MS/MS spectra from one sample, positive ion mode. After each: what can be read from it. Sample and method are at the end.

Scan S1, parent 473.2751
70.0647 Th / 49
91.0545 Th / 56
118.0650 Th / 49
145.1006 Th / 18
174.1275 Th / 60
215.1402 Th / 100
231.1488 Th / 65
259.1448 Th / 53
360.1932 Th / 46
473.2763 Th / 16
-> Ion formula probably C25H37N4O5+. Eluted at 10.6 min.
Peak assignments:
  473.2763 = C25H37N4O5+ precursor
  259.1448 = C15H19N2O2+
  231.1488 = C14H19N2O+
  174.1275 = C12H16N+
  145.1006 = C11H13+
  118.0650 = C8H8N+
  91.0545 = C7H7+
  70.0647 = C4H8N+

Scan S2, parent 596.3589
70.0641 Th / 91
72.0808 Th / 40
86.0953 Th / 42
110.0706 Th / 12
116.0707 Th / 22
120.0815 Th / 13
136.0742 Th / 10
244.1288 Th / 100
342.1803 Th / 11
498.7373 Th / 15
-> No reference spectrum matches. No confident formula. Small ions: 116.0707 C5H10NO2+, 72.0808 C4H10N+. Eluted at 10.6 min.

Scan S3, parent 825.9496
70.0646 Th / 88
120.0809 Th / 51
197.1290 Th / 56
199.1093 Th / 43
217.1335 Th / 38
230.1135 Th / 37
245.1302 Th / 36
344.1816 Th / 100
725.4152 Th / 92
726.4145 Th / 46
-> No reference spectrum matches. No confident formula. Small ions: 120.0809 C8H10N+, 70.0646 C4H8N+. Often a marker: 120.0809 (phenylalanine immonium), 70.0646 (proline immonium); isomers are possible. Eluted at 10.5 min.

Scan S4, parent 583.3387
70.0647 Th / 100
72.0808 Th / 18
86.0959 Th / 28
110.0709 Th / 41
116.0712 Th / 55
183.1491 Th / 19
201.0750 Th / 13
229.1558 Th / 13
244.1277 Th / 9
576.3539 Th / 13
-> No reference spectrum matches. No confident formula. Small ions: 116.0712 C5H10NO2+, 110.0709 C5H8N3+, 86.0959 C5H12N+, 72.0808 C4H10N+, 70.0647 C4H8N+. Often a marker: 110.0709 (histidine immonium), 86.0959 (leucine or isoleucine immonium), 70.0647 (proline immonium); isomers are possible. Eluted at 10.5 min.

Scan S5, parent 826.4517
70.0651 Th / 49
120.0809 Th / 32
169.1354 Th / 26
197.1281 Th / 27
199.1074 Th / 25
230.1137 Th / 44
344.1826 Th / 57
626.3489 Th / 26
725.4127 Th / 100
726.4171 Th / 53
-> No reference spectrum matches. No confident formula. Small ions: 120.0809 C8H10N+, 70.0651 C4H8N+. Often a marker: 120.0809 (phenylalanine immonium), 70.0651 (proline immonium); isomers are possible. Eluted at 10.5 min.

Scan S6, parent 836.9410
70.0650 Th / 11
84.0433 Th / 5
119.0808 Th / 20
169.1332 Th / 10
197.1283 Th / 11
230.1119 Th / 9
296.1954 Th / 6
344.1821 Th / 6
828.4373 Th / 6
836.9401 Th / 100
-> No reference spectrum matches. No confident formula. Small ions: 70.0650 C4H8N+. Often a marker: 70.0650 (proline immonium); isomers are possible. Eluted at 10.6 min.

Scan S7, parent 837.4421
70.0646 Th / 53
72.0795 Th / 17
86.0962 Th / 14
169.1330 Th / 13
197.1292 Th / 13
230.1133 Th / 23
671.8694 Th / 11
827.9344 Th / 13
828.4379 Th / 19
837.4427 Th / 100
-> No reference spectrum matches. No confident formula. Small ions: 86.0962 C5H12N+, 70.0646 C4H8N+. Often a marker: 86.0962 (leucine or isoleucine immonium), 70.0646 (proline immonium); isomers are possible. Eluted at 10.5 min.

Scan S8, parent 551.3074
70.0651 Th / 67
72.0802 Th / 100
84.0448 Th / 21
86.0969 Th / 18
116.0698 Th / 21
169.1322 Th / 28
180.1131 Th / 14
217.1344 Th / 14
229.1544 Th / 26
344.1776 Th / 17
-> Ion formula probably C27H43N4O8+. Eluted at 10.6 min.
Peak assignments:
  344.1776 = C24H24O2+•
  229.1544 = C11H21N2O3+
  217.1344 = C13H17N2O+
  180.1131 = C9H14N3O+
  116.0698 = C5H10NO2+
  86.0969 = C5H12N+
  84.0448 = C4H6NO+
  72.0802 = C4H10N+
  70.0651 = C4H8N+

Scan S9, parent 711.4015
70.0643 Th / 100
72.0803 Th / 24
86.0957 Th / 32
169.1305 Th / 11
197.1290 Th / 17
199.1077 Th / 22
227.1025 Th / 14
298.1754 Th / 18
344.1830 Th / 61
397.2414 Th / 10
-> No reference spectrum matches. No confident formula. Small ions: 72.0803 C4H10N+. Eluted at 10.6 min.

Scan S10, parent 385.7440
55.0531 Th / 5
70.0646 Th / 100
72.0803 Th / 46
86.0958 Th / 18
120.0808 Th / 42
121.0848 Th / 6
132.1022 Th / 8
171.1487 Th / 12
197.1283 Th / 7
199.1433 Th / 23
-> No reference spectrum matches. No confident formula. Small ions: 132.1022 C6H14NO2+, 120.0808 C8H10N+, 72.0803 C4H10N+, 70.0646 C4H8N+. Often a marker: 120.0808 (phenylalanine immonium), 70.0646 (proline immonium); isomers are possible. Eluted at 10.6 min.

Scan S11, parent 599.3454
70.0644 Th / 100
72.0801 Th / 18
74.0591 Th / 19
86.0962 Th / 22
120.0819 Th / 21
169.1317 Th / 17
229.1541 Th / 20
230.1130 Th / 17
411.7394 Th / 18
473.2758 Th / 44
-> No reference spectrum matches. No confident formula. Small ions: 86.0962 C5H12N+. Often a marker: 86.0962 (leucine or isoleucine immonium); isomers are possible. Eluted at 10.6 min.

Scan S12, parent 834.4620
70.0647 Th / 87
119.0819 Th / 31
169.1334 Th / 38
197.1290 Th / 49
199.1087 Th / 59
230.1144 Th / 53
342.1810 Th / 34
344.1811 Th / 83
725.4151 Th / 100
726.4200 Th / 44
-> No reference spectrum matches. No confident formula. Small ions: 169.1334 C9H17N2O+, 119.0819 C4H11N2O2+, 70.0647 C4H8N+. Often a marker: 70.0647 (proline immonium); isomers are possible. Eluted at 10.6 min.

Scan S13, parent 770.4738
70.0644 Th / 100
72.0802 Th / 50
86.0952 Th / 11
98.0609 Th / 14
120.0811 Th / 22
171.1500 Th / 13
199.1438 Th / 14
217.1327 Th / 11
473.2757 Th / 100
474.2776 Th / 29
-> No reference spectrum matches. No confident formula. Small ions: 171.1500 C9H19N2O+, 120.0811 C8H10N+, 72.0802 C4H10N+. Often a marker: 120.0811 (phenylalanine immonium); isomers are possible. Eluted at 10.6 min.

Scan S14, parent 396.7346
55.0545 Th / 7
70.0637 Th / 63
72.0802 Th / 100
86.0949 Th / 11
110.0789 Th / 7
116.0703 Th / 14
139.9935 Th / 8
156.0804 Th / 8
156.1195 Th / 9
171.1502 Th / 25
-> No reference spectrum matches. No confident formula. Small ions: 156.0804 C11H10N+, 116.0703 C5H10NO2+, 72.0802 C4H10N+, 55.0545 C4H7+. Eluted at 10.6 min.

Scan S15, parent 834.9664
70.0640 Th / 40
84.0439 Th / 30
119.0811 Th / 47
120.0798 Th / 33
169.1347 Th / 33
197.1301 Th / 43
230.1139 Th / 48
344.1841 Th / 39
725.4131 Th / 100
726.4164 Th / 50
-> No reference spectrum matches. No confident formula. Small ions: 119.0811 C4H11N2O2+, 84.0439 C4H6NO+. Often a marker: 84.0439 (glutamate or glutamine fragment); isomers are possible. Eluted at 10.6 min.

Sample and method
Species: Pseudomonas aeruginosa
Acquired on: timsTOF Pro
Extract: methanol
Time: grown to OD600 about 2
Material: bacterial cell pellet
Strain: isolate ESP067
Method: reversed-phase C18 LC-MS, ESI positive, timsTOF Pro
Medium: LB medium
Project: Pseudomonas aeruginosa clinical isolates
